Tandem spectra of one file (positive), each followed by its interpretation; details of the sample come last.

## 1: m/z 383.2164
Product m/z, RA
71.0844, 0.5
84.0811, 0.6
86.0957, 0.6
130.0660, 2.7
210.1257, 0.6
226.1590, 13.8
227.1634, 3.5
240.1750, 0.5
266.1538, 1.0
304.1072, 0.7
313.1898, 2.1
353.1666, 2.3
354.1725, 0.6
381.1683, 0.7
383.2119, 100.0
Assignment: Formula candidates: C26H27N2O+, score 0.14. Retention 1686 s.

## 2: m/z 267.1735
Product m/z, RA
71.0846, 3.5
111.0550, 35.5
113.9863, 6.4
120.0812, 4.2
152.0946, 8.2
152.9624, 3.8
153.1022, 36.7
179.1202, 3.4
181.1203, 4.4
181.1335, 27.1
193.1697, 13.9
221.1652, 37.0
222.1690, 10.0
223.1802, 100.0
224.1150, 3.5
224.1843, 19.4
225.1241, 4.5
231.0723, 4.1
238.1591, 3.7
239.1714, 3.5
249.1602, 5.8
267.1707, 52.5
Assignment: Precursor loses CO2 to 223.1802, CH2O2 to 221.1652, C2H2O3 to 193.1697. Formula candidates: C14H23N2O3+, score 0.89. Top candidate: [M+H]+ of C14H22N2O3. Assuming C14H23N2O3+: main product ions: 249.1602 C14H21N2O2+, 225.1241 C11H17N2O3+, 223.1802 C13H23N2O+, 221.1652 C13H21N2O+, 193.1697 C12H21N2+, 181.1335 C10H17N2O+, 153.1022 C8H13N2O+, 120.0812 C8H10N+, 111.0550 C5H7N2O+. Retention 1688 s.

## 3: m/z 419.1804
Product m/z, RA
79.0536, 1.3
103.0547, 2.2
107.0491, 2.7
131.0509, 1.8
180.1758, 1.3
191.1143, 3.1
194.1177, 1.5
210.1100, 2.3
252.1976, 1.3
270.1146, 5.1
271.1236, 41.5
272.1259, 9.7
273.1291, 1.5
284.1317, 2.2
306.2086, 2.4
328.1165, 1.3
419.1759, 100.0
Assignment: Fragments with one fitting formula: 107.0491 C7H7O+, 103.0547 C8H7+. Retention 1688 s.

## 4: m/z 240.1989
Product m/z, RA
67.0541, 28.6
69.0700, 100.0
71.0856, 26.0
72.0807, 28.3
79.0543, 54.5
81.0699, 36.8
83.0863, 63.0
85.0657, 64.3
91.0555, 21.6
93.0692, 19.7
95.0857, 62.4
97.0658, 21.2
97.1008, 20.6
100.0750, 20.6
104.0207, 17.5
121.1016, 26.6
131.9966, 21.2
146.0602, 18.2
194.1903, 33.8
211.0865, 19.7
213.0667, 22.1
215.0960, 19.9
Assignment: Tentative composition C14H26NO2+. Retention 1689 s.
Annotated peaks: 67.0541: C5H7+; 69.0700: C5H9+; 71.0856: C5H11+; 72.0807: C4H10N+; 79.0543: C6H7+; 81.0699: C6H9+; 83.0863: C6H11+; 85.0657: C5H9O+; 93.0692: C7H9+; 95.0857: C7H11+; 97.0658: C6H9O+; 97.1008: C7H13+; 100.0750: C5H10NO+; 121.1016: C9H13+; 194.1903: C13H24N+ (CH2O2 lost)

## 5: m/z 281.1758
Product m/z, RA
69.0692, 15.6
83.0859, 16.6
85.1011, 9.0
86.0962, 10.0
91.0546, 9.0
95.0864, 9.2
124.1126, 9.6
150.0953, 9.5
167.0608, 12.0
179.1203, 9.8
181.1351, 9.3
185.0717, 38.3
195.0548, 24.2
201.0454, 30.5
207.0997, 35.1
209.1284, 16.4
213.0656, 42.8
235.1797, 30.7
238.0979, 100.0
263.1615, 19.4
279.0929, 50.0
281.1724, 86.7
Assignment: Fragments with one fitting formula: 124.1126 C8H14N+, 91.0546 C7H7+, 86.0962 C5H12N+, 85.1011 C6H13+, 83.0859 C6H11+. Retention 1689 s.

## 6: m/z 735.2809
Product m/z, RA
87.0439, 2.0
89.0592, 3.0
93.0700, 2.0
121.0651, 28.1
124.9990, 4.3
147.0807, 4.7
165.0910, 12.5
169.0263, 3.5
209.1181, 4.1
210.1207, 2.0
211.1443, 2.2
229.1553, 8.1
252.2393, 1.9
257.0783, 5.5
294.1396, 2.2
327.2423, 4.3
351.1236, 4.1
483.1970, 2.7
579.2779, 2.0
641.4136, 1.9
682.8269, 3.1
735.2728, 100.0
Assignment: Fragments with one fitting formula: 121.0651 C8H9O+, 93.0700 C7H9+, 89.0592 C4H9O2+, 87.0439 C4H7O2+. Retention 1694 s.

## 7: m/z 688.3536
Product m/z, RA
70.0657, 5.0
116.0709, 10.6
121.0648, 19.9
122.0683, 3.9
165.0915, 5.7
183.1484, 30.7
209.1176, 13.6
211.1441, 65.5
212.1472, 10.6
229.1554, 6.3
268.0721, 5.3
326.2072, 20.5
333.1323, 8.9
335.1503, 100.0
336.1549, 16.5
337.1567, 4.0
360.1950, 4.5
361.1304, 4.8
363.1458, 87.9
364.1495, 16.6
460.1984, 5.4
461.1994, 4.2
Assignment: Fragments with one fitting formula: 165.0915 C10H13O2+, 121.0648 C8H9O+, 116.0709 C5H10NO2+, 70.0657 C4H8N+. Retention 1697 s.

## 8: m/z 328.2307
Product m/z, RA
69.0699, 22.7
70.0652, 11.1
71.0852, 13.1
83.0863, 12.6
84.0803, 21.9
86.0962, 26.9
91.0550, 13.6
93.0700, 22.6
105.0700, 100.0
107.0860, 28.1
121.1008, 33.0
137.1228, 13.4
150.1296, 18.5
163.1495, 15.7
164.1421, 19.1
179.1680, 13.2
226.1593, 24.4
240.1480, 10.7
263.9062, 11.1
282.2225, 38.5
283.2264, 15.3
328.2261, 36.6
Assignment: Likely formula C21H29NO2 ([M+H]+, ion C21H30NO2+). Retention 1698 s.
Annotated peaks: 69.0699: C5H9+; 70.0652: C4H8N+; 71.0852: C5H11+; 83.0863: C6H11+; 84.0803: C5H10N+; 86.0962: C5H12N+; 91.0550: C7H7+; 93.0700: C7H9+; 105.0700: C8H9+; 107.0860: C8H11+; 121.1008: C9H13+; 226.1593: C16H20N+; 282.2225: C20H28N+ (CH2O2 lost); 328.2261: precursor
Chance of each structure for C21H29NO2 [M+H]+: 17-Methylandrosta-2,4-dieno[2,3-d]isoxazol-17beta-ol, CC12Cc3cnoc3C=C1CCC1C2CCC2(C)C1CCC2(C)O (0.09); CC1CC2=C(CC1COC(=O)Nc1ccccc1)C(C)(C)CCC2 (0.04); something else (0.87)

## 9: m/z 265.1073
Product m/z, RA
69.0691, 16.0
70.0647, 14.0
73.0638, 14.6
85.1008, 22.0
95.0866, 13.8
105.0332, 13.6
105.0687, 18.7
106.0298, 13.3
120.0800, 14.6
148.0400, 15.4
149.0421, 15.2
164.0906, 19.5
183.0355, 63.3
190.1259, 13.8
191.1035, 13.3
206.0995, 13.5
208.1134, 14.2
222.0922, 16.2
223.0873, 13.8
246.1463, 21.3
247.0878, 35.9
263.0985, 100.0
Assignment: Precursor loses C2H2O3 to 191.1035. Fragments with one fitting formula: 85.1008 C6H13+, 70.0647 C4H8N+. Retention 1699 s.

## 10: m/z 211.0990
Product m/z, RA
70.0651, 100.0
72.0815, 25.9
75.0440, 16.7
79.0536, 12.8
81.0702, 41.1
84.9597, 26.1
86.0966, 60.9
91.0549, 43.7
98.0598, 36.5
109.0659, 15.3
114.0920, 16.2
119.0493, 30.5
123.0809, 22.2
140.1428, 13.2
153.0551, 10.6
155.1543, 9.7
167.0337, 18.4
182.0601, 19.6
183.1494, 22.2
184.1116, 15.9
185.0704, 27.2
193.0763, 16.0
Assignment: Precursor loses C5H8O4 to 79.0536. Fragments with one fitting formula: 91.0549 C7H7+, 81.0702 C6H9+, 75.0440 C3H7O2+, 72.0815 C4H10N+, 70.0651 C4H8N+. Retention 1702 s.

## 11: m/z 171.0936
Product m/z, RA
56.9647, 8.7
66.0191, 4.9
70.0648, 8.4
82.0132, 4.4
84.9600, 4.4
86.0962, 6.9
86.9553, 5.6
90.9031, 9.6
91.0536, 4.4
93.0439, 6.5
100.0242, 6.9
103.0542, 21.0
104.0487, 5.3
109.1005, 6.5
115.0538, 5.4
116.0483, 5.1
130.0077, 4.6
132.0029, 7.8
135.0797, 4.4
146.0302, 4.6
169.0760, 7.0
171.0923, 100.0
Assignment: Tentative composition C11H11N2+. Retention 1703 s.

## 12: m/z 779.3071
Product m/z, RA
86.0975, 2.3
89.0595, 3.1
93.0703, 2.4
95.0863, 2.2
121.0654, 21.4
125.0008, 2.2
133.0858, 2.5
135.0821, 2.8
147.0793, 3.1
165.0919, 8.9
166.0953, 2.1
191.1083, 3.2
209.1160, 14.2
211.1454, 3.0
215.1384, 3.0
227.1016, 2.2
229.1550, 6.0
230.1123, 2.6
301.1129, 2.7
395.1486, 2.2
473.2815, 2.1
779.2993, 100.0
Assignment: Fragments with one fitting formula: 133.0858 C6H13O3+, 121.0654 C8H9O+, 93.0703 C7H9+, 89.0595 C4H9O2+. Retention 1703 s.

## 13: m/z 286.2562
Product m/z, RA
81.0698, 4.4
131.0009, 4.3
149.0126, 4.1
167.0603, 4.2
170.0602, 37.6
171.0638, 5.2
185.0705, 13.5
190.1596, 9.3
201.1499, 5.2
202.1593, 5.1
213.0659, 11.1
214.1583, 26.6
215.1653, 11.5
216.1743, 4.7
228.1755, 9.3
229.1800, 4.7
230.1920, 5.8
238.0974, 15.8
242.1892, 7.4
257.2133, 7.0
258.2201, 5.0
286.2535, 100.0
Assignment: Precursor loses C4H8 to 230.1920. Fragments with one fitting formula: 81.0698 C6H9+. Retention 1705 s.

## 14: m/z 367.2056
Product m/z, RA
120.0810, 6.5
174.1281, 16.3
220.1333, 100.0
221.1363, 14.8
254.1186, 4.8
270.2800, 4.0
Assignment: Formula candidates: C22H27N2O3+, score 0.80. Top candidate: [M+H]+ of C22H26N2O3. Assuming C22H27N2O3+: fragments: 254.1186 C16H16NO2+, 220.1333 C13H18NO2+, 174.1281 C12H16N+, 120.0810 C8H10N+. Retention 1707 s.

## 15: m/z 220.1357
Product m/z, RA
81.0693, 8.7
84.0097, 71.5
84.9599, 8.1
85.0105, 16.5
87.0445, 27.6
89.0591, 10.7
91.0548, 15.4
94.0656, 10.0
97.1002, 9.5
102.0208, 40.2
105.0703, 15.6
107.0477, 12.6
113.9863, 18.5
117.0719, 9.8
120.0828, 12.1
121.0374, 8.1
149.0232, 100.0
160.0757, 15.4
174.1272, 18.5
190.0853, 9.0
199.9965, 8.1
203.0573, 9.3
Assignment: Tentative composition C13H18NO2+. Some main peaks are unassigned, so the spectrum may be mixed. Retention 1710 s.

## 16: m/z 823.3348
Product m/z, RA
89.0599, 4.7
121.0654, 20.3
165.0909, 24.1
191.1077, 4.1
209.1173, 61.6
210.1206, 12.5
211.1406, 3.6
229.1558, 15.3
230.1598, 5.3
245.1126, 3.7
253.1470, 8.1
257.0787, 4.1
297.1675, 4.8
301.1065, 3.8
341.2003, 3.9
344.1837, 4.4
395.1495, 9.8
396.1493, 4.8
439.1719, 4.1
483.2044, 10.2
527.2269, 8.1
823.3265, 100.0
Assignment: Fragments with one fitting formula: 121.0654 C8H9O+, 89.0599 C4H9O2+. Retention 1711 s.

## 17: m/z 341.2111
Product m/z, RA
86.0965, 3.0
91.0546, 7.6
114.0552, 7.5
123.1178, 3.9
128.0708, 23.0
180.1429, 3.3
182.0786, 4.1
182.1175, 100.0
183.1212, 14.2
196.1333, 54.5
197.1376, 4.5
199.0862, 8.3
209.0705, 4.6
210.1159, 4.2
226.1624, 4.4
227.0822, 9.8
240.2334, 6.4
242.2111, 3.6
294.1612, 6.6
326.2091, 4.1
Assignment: Fragments with one fitting formula: 128.0708 C6H10NO2+, 114.0552 C5H8NO2+, 91.0546 C7H7+. Formula candidates: C17H29N2O5+, score 0.14. Retention 1721 s.

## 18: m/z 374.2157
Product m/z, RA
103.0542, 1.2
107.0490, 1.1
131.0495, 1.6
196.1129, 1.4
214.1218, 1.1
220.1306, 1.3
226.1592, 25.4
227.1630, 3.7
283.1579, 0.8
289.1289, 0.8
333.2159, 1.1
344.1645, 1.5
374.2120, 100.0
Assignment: Formula candidates: C25H28NO2+, score 0.82. Assuming C25H28NO2+: assigned ions: 344.1645 C23H22NO2+, 226.1592 C16H20N+, 196.1129 C14H14N+, 131.0495 C9H7O+, 107.0490 C7H7O+, 103.0542 C8H7+. Retention 1723 s.

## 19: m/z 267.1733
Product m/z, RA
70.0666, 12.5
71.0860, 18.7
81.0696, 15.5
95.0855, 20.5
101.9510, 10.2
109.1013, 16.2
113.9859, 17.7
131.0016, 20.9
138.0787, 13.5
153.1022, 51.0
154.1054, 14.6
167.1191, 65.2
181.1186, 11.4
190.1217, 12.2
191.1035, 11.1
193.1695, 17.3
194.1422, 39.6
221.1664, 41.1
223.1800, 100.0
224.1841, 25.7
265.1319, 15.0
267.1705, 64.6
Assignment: Tentative composition C14H23N2O3+. Retention 1724 s.
Annotated peaks: 71.0860: C5H11+; 81.0696: C6H9+; 95.0855: C7H11+; 109.1013: C8H13+; 138.0787: C7H10N2O+•; 153.1022: C8H13N2O+; 193.1695: C12H21N2+ (C2H2O3 lost); 194.1422: C11H18N2O+•; 223.1800: C13H23N2O+ (CO2 lost); 267.1705: precursor

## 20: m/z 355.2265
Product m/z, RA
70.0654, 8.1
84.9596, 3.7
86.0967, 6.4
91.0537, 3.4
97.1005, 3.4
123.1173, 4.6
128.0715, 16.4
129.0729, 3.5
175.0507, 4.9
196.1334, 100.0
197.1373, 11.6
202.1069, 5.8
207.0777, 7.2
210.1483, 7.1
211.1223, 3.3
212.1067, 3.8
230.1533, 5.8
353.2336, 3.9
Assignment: Likely formula C18H30N2O5 ([M+H]+, ion C18H31N2O5+). Class: Carboxylic acids and derivatives. This scan alone may not settle the call. Retention 1726 s.
Annotated peaks: 70.0654: C4H8N+; 86.0967: C5H12N+; 123.1173: C9H15+; 128.0715: C6H10NO2+; 175.0507: C9H7N2O2+; 196.1334: C11H18NO2+; 202.1069: C9H16NO4+; 210.1483: C12H20NO2+; 230.1533: C15H20NO+

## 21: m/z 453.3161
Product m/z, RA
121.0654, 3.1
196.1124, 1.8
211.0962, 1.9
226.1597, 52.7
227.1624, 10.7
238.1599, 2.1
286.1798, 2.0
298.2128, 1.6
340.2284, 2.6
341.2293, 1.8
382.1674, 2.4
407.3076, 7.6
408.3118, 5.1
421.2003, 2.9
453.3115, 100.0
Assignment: Precursor loses CH2O2 to 407.3076. Fragments with one fitting formula: 121.0654 C8H9O+. Retention 1729 s.

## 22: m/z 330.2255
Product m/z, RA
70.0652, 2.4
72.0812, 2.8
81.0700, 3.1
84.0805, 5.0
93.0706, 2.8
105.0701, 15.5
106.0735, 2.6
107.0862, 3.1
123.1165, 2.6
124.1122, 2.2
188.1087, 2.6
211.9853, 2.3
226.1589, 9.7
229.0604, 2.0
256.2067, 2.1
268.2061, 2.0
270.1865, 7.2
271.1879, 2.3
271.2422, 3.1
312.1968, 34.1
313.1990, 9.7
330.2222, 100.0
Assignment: Fragments with one fitting formula: 124.1122 C8H14N+, 123.1165 C9H15+, 107.0862 C8H11+, 105.0701 C8H9+, 93.0706 C7H9+, 84.0805 C5H10N+, 81.0700 C6H9+, 72.0812 C4H10N+, 70.0652 C4H8N+. Retention 1729 s.

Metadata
Acquired on: maXis
Preparation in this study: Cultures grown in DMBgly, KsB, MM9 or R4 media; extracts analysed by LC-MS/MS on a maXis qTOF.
Run type: medium control
Medium: MM9
Data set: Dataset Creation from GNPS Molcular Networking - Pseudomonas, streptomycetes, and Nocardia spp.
